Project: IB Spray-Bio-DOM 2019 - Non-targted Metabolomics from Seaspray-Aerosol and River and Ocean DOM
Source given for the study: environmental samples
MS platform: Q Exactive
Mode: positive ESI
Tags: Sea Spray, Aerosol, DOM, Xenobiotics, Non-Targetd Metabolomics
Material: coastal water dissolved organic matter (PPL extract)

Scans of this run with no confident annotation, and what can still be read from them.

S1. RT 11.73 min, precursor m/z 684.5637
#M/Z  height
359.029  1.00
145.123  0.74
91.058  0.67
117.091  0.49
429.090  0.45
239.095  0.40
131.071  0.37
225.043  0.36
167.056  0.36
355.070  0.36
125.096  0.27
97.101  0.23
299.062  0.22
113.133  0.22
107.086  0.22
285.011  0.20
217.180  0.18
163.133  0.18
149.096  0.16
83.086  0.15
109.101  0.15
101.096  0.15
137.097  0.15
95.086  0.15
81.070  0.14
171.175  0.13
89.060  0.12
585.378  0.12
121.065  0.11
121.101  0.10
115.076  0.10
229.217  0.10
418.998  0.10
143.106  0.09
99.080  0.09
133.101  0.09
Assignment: By mass alone: 171.175 C11H23O+, 163.133 C8H19O3+, 149.096 C10H13O+, 145.123 C8H17O2+, 137.097 C9H13O+, 131.071 C6H11O3+, 125.096 C8H13O+, 121.101 C9H13+, 121.065 C8H9O+, 117.091 C6H13O2+, 115.076 C6H11O2+, 113.133 C8H17+, 109.101 C8H13+, 107.086 C8H11+, 101.096 C6H13O+, 99.080 C6H11O+, 97.101 C7H13+, 95.086 C7H11+, 89.060 C4H9O2+, 83.086 C6H11+, 81.070 C6H9+. Formula: undetermined. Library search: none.

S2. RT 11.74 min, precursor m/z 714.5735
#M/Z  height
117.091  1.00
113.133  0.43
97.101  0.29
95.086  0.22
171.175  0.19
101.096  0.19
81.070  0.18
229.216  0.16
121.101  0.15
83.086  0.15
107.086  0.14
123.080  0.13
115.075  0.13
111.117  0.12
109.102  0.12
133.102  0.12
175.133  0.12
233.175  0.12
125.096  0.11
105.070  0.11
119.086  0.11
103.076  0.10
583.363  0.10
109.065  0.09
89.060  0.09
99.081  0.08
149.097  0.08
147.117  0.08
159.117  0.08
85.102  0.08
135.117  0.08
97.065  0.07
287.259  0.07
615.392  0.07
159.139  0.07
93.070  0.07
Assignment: C37H80NO11+; most likely C37H76O11 as [M+NH4]+. No structure assigned. Class: Organooxygen compounds.
Peak assignments: 287.259 C17H35O3+ | 233.175 C12H25O4+ | 229.216 C14H29O2+ | 175.133 C9H19O3+ | 171.175 C11H23O+ | 159.139 C9H19O2+ | 159.117 C12H15+ | 149.097 C10H13O+ | 147.117 C11H15+ | 135.117 C10H15+ | 125.096 C8H13O+ | 123.080 C8H11O+ | 121.101 C9H13+ | 119.086 C9H11+ | 117.091 C6H13O2+ | 115.075 C6H11O2+ | 113.133 C8H17+ | 111.117 C8H15+ | 109.102 C8H13+ | 109.065 C7H9O+ | 107.086 C8H11+ | 105.070 C8H9+ | 103.076 C5H11O2+ | 101.096 C6H13O+ | 99.081 C6H11O+ | 97.101 C7H13+ | 97.065 C6H9O+ | 95.086 C7H11+ | 93.070 C7H9+ | 85.102 C6H13+ | 83.086 C6H11+ | 81.070 C6H9+

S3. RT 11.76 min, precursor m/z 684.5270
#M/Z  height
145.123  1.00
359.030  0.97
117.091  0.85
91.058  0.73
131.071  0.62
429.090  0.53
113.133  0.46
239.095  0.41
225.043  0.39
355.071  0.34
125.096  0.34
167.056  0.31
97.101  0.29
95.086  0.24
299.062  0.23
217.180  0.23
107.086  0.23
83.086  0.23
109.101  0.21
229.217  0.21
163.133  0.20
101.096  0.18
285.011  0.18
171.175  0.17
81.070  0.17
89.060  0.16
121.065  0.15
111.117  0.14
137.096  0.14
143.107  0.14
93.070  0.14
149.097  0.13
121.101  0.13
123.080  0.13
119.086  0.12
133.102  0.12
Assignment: By mass alone: 171.175 C11H23O+, 163.133 C8H19O3+, 149.097 C10H13O+, 145.123 C8H17O2+, 143.107 C8H15O2+, 137.096 C9H13O+, 131.071 C6H11O3+, 125.096 C8H13O+, 123.080 C8H11O+, 121.101 C9H13+, 121.065 C8H9O+, 119.086 C9H11+, 117.091 C6H13O2+, 113.133 C8H17+, 111.117 C8H15+, 109.101 C8H13+, 107.086 C8H11+, 101.096 C6H13O+, 97.101 C7H13+, 95.086 C7H11+, 93.070 C7H9+, 89.060 C4H9O2+, 83.086 C6H11+, 81.070 C6H9+. Possible markers: 89.060 (polyethylene glycol unit). Formula: undetermined. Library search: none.

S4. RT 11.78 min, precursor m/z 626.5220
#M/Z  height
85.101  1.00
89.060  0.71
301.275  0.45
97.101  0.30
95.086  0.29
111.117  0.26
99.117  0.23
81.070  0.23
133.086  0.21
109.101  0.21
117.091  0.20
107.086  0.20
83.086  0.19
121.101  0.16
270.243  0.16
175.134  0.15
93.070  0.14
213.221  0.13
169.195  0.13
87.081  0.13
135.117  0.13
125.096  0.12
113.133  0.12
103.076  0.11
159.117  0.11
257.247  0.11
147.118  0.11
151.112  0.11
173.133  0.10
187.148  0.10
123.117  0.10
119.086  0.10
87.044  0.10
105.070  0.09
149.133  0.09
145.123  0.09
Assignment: C33H72NO9+; most likely C33H68O9 as [M+NH4]+. No structure assigned.
Peak assignments: 301.275 C18H37O3+ | 270.243 C16H32NO2+ | 257.247 C16H33O2+ | 213.221 C14H29O+ | 187.148 C14H19+ | 175.134 C9H19O3+ | 173.133 C13H17+ | 169.195 C12H25+ | 159.117 C12H15+ | 151.112 C10H15O+ | 149.133 C11H17+ | 147.118 C11H15+ | 145.123 C8H17O2+ | 135.117 C10H15+ | 125.096 C8H13O+ | 123.117 C9H15+ | 121.101 C9H13+ | 119.086 C9H11+ | 117.091 C6H13O2+ | 113.133 C8H17+ | 111.117 C8H15+ | 109.101 C8H13+ | 107.086 C8H11+ | 105.070 C8H9+ | 103.076 C5H11O2+ | 99.117 C7H15+ | 97.101 C7H13+ | 95.086 C7H11+ | 93.070 C7H9+ | 87.081 C5H11O+ | 87.044 C4H7O2+ | 85.101 C6H13+ | 83.086 C6H11+ | 81.070 C6H9+
Chance of each structure for C33H68O9 [M+NH4]+: 0.14 CCCCCCCCCCCCOCC(C)OCC(C)OCC(C)OCC(C)OCC(C)OCCOCCOCCO | 0.86 other

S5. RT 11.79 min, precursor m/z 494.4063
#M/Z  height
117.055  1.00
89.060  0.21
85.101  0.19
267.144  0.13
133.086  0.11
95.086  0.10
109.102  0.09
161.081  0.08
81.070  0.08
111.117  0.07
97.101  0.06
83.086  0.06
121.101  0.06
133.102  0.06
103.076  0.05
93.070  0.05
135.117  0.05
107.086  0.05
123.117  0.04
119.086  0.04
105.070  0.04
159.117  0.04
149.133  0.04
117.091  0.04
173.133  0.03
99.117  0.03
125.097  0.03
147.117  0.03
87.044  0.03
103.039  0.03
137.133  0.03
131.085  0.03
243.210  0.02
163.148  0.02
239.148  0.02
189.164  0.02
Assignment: [M+NH4]+ of C26H52O7; a weak lead is CCCCCCCCCCCCCCCOCCOCCOCCOCCOCC(=O)OC or something close to it.
Peak assignments: 267.144 C11H23O7+ | 161.081 C7H13O4+ | 135.117 C10H15+ | 121.101 C9H13+ | 117.055 C5H9O3+ | 111.117 C8H15+ | 109.102 C8H13+ | 107.086 C8H11+ | 103.076 C5H11O2+ | 97.101 C7H13+ | 95.086 C7H11+ | 93.070 C7H9+ | 85.101 C6H13+ | 83.086 C6H11+ | 81.070 C6H9+
Chance of each structure for C26H52O7 [M+NH4]+: 0.65 CCCCCCCCCCCCCCCOCCOCCOCCOCCOCC(=O)OC | 0.35 other

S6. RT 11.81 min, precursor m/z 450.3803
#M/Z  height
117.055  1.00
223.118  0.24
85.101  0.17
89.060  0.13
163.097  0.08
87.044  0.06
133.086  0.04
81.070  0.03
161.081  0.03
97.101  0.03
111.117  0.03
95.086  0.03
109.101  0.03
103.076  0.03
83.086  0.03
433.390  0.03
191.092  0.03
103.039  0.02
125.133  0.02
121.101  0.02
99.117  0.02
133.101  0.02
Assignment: [M+NH4]+ of C24H48O6; a weak lead is methyl 2-[2-[2-(2-pentadecoxyethoxy)ethoxy]ethoxy]acetate, CCCCCCCCCCCCCCCOCCOCCOCCOCC(=O)OC or something close to it. This scan alone may not settle the call.
Peak assignments: 223.118 C9H19O6+ | 163.097 C7H15O4+ | 117.055 C5H9O3+ | 87.044 C4H7O2+ | 85.101 C6H13+
Chance of each structure for C24H48O6 [M+NH4]+: 0.66 methyl 2-[2-[2-(2-pentadecoxyethoxy)ethoxy]ethoxy]acetate, CCCCCCCCCCCCCCCOCCOCCOCCOCC(=O)OC | 0.34 other

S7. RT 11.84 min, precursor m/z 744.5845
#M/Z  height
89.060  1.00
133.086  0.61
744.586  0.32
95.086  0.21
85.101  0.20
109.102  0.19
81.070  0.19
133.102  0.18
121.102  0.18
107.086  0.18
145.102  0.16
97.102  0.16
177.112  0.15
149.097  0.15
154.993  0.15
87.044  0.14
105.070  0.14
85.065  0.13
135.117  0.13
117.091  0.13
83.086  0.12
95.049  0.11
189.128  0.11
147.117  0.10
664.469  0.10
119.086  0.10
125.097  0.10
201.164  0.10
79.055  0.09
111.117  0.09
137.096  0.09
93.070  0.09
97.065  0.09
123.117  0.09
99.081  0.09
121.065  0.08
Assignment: [M+NH4]+ of C38H78O12; a weak lead is CCCCCCCCCCCCCCCCOCCOCCOCCOCCOCCOCCOCCOCCOCCOCCOCCO or something close to it. This scan alone may not settle the call.
Peak assignments: 744.586 C38H82NO12+ (precursor) | 201.164 C15H21+ | 189.128 C13H17O+ | 177.112 C8H17O4+ | 149.097 C10H13O+ | 147.117 C11H15+ | 145.102 C11H13+ | 137.096 C9H13O+ | 135.117 C10H15+ | 125.097 C8H13O+ | 123.117 C9H15+ | 121.102 C9H13+ | 121.065 C8H9O+ | 119.086 C9H11+ | 117.091 C6H13O2+ | 111.117 C8H15+ | 109.102 C8H13+ | 107.086 C8H11+ | 105.070 C8H9+ | 99.081 C6H11O+ | 97.102 C7H13+ | 97.065 C6H9O+ | 95.086 C7H11+ | 95.049 C6H7O+ | 93.070 C7H9+ | 89.060 C4H9O2+ | 87.044 C4H7O2+ | 85.101 C6H13+ | 85.065 C5H9O+ | 83.086 C6H11+ | 81.070 C6H9+ | 79.055 C6H7+
Chance of each structure for C38H78O12 [M+NH4]+: 0.56 CCCCCCCCCCCCCCCCOCCOCCOCCOCCOCCOCCOCCOCCOCCOCCOCCO | 0.44 other

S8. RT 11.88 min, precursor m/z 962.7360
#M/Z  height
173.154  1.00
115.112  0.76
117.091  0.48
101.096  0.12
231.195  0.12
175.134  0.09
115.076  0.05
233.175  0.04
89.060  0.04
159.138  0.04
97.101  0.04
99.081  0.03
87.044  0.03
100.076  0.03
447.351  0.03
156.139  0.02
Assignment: Ion formula probably C49H104NO16+.
Peak assignments: 233.175 C12H25O4+ | 231.195 C13H27O3+ | 175.134 C9H19O3+ | 173.154 C10H21O2+ | 159.138 C9H19O2+ | 117.091 C6H13O2+ | 115.112 C7H15O+ | 115.076 C6H11O2+ | 101.096 C6H13O+ | 89.060 C4H9O2+
Chance of each structure for C49H100O16 [M+NH4]+: 0.13 CCCCOCC(C)OCC(C)OCC(C)OCC(C)OCC(C)OCC(C)OCC(C)OCC(C)OCC(C)OCC(C)OCC(C)OCC(C)OCC(C)OCC(C)OCC(C)O (in silico) | 0.87 other

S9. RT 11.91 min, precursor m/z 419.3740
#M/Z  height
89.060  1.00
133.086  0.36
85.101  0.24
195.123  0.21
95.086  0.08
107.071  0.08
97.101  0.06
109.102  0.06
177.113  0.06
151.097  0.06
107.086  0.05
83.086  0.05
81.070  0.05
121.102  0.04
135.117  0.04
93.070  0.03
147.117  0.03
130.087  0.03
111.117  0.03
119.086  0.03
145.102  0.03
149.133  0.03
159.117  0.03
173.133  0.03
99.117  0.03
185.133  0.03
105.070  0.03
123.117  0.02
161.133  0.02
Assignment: Likely 2-[2-[2-(2-hexadecoxyethoxy)ethoxy]ethoxy]ethanol, CCCCCCCCCCCCCCCCOCCOCCOCCOCCO or a close isomer (C24H50O5, [M+H]+).
Peak assignments: 195.123 C8H19O5+ | 151.097 C6H15O4+ | 109.102 C8H13+ | 107.086 C8H11+ | 107.071 C4H11O3+ | 97.101 C7H13+ | 95.086 C7H11+ | 85.101 C6H13+ | 83.086 C6H11+ | 81.070 C6H9+
Chance of each structure for C24H50O5 [M+H]+: 0.74 2-[2-[2-(2-hexadecoxyethoxy)ethoxy]ethoxy]ethanol, CCCCCCCCCCCCCCCCOCCOCCOCCOCCO | 0.26 other

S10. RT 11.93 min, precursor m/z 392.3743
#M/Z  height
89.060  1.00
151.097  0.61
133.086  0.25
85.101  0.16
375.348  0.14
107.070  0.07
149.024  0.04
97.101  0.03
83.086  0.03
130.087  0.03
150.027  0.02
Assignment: Likely 2-[2-(2-hexadecoxyethoxy)ethoxy]ethanol, CCCCCCCCCCCCCCCCOCCOCCOCCO or a close isomer (C22H46O4, [M+NH4]+). Class: Organooxygen compounds.
Peak assignments: 375.348 C22H47O4+ (loss of NH3) | 151.097 C6H15O4+ | 107.070 C4H11O3+ | 85.101 C6H13+
Chance of each structure for C22H46O4 [M+NH4]+: 0.71 2-[2-(2-hexadecoxyethoxy)ethoxy]ethanol, CCCCCCCCCCCCCCCCOCCOCCOCCO | 0.29 other

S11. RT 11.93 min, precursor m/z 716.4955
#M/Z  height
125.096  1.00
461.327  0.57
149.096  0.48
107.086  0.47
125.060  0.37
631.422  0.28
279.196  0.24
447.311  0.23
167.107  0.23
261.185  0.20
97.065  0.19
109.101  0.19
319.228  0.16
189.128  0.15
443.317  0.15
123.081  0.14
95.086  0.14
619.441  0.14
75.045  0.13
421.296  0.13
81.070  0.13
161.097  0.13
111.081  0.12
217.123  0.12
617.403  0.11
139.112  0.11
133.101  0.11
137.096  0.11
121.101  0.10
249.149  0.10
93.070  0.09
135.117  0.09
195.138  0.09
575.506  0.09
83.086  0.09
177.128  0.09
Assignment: [M+NH4]+ of C38H66O11; a weak lead is CCC1(C2OC(C3OC(CO)(OC)C(C)CC3C)CC2C)CCC(C2(C)CCC3(CC(O)C(C)C(C(C)C(OC)C(C)C(=O)OC)O3)O2)O1 or something close to it.
Peak assignments: 631.422 C37H59O8+ (loss of CH11NO3) | 575.506 C37H67O4+ | 421.296 C25H41O5+ | 319.228 C20H31O3+ | 279.196 C17H27O3+ | 261.185 C17H25O2+ | 249.149 C15H21O3+ | 217.123 C14H17O2+ | 195.138 C12H19O2+ | 189.128 C13H17O+ | 177.128 C12H17O+ | 167.107 C10H15O2+ | 161.097 C11H13O+ | 149.096 C10H13O+ | 139.112 C9H15O+ | 137.096 C9H13O+ | 135.117 C10H15+ | 125.096 C8H13O+ | 125.060 C7H9O2+ | 123.081 C8H11O+ | 121.101 C9H13+ | 111.081 C7H11O+ | 109.101 C8H13+ | 107.086 C8H11+ | 97.065 C6H9O+ | 95.086 C7H11+ | 93.070 C7H9+ | 83.086 C6H11+ | 81.070 C6H9+ | 75.045 C3H7O2+
Chance of each structure for C38H66O11 [M+NH4]+: 0.12 CCC1(C2OC(C3OC(CO)(OC)C(C)CC3C)CC2C)CCC(C2(C)CCC3(CC(O)C(C)C(C(C)C(OC)C(C)C(=O)OC)O3)O2)O1 | 0.03 CCOC(=O)C(C)C(OC)C(C)C1OC2(CCC(C)(C3CCC(CC)(C4OC(C5OC(O)(CO)C(C)CC5C)CC4C)O3)O2)CC(O)C1C (in silico) | 0.85 other

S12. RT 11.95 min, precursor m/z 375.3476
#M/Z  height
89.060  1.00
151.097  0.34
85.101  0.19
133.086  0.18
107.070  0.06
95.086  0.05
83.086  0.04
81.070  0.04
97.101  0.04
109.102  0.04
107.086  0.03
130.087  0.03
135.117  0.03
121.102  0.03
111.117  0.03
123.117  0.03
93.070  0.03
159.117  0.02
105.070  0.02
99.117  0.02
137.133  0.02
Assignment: [M+H]+ of C22H46O4; a weak lead is 2-[2-(2-hexadecoxyethoxy)ethoxy]ethanol, CCCCCCCCCCCCCCCCOCCOCCOCCO or something close to it. Class: Organooxygen compounds.
Peak assignments: 151.097 C6H15O4+ | 107.070 C4H11O3+ | 97.101 C7H13+ | 95.086 C7H11+ | 85.101 C6H13+ | 83.086 C6H11+ | 81.070 C6H9+
Chance of each structure for C22H46O4 [M+H]+: 0.69 2-[2-(2-hexadecoxyethoxy)ethoxy]ethanol, CCCCCCCCCCCCCCCCOCCOCCOCCO | 0.31 other

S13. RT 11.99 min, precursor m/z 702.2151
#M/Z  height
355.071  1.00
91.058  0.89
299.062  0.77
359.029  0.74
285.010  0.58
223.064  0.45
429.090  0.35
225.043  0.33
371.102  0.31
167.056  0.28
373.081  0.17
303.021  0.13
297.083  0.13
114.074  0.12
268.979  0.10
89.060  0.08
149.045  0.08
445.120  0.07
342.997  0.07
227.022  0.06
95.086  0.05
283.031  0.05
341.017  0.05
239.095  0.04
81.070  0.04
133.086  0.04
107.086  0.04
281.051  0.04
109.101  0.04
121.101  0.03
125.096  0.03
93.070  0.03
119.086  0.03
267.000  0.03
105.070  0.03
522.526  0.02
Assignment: Likely siloxane background ion.

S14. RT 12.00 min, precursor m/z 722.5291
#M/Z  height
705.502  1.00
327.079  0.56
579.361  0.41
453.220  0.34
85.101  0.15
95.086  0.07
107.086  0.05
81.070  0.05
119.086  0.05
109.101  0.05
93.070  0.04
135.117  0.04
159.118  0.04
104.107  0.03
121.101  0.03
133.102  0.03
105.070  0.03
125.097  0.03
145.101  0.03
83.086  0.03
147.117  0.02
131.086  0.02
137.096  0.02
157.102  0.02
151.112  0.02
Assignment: Ion formula probably C45H73NO4P+.
Peak assignments: 705.502 C45H70O4P+ (loss of NH3) | 579.361 C36H52O4P+ | 453.220 C27H34O4P+ | 327.079 C18H16O4P+ | 119.086 C9H11+ | 109.101 C8H13+ | 107.086 C8H11+ | 95.086 C7H11+ | 93.070 C7H9+ | 85.101 C6H13+ | 81.070 C6H9+
Chance of each structure for C45H69O4P [M+NH4]+: 0.20 tris(4-nonylphenyl) phosphate, CCCCCCCCCc1ccc(OP(=O)(Oc2ccc(CCCCCCCCC)cc2)Oc2ccc(CCCCCCCCC)cc2)cc1 | 0.05 tris(2-nonylphenyl) phosphate, CCCCCCCCCc1ccccc1OP(=O)(Oc1ccccc1CCCCCCCCC)Oc1ccccc1CCCCCCCCC | 0.03 (3-nonylphenyl) bis(4-nonylphenyl) phosphate, CCCCCCCCCc1ccc(OP(=O)(Oc2ccc(CCCCCCCCC)cc2)Oc2cccc(CCCCCCCCC)c2)cc1 | 0.03 CC(C)CCCCCCc1ccc(OP(=O)(Oc2ccc(CCCCCCC(C)C)cc2)Oc2ccc(CCCCCCC(C)C)cc2)cc1 (in silico) | 0.69 other

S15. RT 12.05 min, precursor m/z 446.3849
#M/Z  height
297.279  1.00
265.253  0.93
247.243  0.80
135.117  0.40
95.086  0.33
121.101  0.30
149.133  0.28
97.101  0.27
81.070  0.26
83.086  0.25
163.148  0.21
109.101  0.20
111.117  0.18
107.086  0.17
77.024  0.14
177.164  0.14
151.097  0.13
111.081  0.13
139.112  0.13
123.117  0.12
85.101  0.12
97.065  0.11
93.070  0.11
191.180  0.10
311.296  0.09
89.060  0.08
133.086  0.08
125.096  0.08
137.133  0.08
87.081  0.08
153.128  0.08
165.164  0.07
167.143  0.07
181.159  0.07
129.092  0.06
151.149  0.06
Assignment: Ion formula probably C25H52NO5+. Another ion of the same compound would help confirm this.
Peak assignments: 297.279 C19H37O2+ | 191.180 C14H23+ | 181.159 C12H21O+ | 177.164 C13H21+ | 167.143 C11H19O+ | 165.164 C12H21+ | 163.148 C12H19+ | 153.128 C10H17O+ | 151.149 C11H19+ | 151.097 C6H15O4+ | 149.133 C11H17+ | 139.112 C9H15O+ | 137.133 C10H17+ | 135.117 C10H15+ | 129.092 C7H13O2+ | 125.096 C8H13O+ | 123.117 C9H15+ | 121.101 C9H13+ | 111.117 C8H15+ | 111.081 C7H11O+ | 109.101 C8H13+ | 107.086 C8H11+ | 97.101 C7H13+ | 97.065 C6H9O+ | 95.086 C7H11+ | 93.070 C7H9+ | 87.081 C5H11O+ | 85.101 C6H13+ | 83.086 C6H11+ | 81.070 C6H9+ | 77.024 C2H5O3+
